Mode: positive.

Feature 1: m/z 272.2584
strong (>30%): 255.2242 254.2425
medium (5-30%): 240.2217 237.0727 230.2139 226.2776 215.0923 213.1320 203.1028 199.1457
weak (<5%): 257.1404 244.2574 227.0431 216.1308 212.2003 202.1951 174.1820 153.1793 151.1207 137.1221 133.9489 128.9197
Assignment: Ion formula probably C16H34NO2+. Much of the strong signal is not assigned to this ion. tR 575 s.

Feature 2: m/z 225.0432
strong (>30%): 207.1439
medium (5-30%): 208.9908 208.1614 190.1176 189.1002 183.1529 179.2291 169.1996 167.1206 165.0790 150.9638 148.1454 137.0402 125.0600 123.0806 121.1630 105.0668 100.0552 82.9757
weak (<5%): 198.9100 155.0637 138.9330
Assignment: No confident formula. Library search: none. tR 496 s.

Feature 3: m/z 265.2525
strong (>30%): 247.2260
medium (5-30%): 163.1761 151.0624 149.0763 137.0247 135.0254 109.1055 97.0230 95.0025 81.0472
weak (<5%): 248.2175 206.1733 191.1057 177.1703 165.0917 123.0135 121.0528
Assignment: Ion formula probably C18H33O+. Another ion of the same compound would help confirm this. Much of the strong signal is not assigned to this ion. tR 1659 s.

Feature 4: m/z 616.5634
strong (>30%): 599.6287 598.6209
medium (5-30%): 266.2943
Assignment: Composition C38H75NNaO3+; not identified further. Another ion of the same compound would help confirm this. tR 3839 s.

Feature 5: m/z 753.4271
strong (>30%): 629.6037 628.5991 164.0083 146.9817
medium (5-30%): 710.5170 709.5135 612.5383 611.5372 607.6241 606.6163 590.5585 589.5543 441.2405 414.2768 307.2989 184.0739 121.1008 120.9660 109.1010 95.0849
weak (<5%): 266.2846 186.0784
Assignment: Fragments with one fitting formula: 121.1008 C9H13+, 109.1010 C8H13+, 95.0849 C7H11+. No confident formula. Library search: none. tR 3742 s.

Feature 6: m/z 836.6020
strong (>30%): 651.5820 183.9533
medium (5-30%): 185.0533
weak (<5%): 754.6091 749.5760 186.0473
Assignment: Ion formula probably C48H85NO8P+. The selected precursor is its M+2 isotope peak. Estimated probability 0.58. tR 3237 s.

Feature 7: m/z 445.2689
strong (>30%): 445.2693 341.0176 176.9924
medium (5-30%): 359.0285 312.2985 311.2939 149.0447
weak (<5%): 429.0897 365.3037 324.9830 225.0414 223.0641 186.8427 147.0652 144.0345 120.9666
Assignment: Neutral losses: HPO3 to 365.3037. C21H43NaO6P+; most likely C21H43O6P as [M+Na]+. No structure assigned. tR 1602 s.

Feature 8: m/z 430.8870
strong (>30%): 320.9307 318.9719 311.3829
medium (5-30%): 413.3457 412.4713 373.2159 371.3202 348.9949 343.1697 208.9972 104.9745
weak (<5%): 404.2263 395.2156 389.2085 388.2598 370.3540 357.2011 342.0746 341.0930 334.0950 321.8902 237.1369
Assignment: Reads as inorganic or metal-containing ion. This scan alone may not settle the call. Estimated probability 0.78. tR 5301 s.

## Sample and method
Species: Homo sapiens
MS platform: LTQ Orbitrap Velos
Study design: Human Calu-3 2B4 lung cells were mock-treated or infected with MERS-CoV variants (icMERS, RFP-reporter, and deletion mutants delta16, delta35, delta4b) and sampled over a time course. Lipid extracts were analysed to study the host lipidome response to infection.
Method: lipidomics, positive mode
Treatment: MERS-CoV expressing RFP infection
Material: Calu-3 2B4 cells
Time: 7 hours
Study: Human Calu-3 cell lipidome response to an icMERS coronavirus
